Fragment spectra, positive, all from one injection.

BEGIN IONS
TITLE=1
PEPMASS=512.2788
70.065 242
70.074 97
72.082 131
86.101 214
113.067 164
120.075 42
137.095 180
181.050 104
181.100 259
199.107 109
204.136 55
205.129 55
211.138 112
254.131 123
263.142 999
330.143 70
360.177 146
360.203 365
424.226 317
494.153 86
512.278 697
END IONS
Low-mass fragments fit 72.082 C4H10N+, 70.065 C4H8N+. Possible markers: 70.065 (proline immonium). No formula scored well. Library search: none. Observed at 895 s.

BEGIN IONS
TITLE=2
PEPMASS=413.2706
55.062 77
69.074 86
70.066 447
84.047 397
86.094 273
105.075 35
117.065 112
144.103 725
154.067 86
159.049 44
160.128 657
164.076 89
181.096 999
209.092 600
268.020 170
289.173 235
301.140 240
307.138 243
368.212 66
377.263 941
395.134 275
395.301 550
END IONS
Low-mass fragments fit 144.103 C7H14NO2+, 70.066 C4H8N+. Possible markers: 70.066 (proline immonium). No formula scored well. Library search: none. Observed at 897 s.

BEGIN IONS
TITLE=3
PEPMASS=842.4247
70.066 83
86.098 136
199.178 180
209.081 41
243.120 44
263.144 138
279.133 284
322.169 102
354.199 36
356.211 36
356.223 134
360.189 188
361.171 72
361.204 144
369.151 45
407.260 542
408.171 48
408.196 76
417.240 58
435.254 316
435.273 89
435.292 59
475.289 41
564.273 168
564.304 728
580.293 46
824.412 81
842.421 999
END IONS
Low-mass fragments fit 86.098 C5H12N+, 70.066 C4H8N+. Possible markers: 86.098 (leucine or isoleucine immonium). No formula scored well. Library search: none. Observed at 897 s.

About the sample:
Source given for the study: vinegar
MS platform: Agilent 5977B,  TripleTOF5600
Material: commercial vinegar
Data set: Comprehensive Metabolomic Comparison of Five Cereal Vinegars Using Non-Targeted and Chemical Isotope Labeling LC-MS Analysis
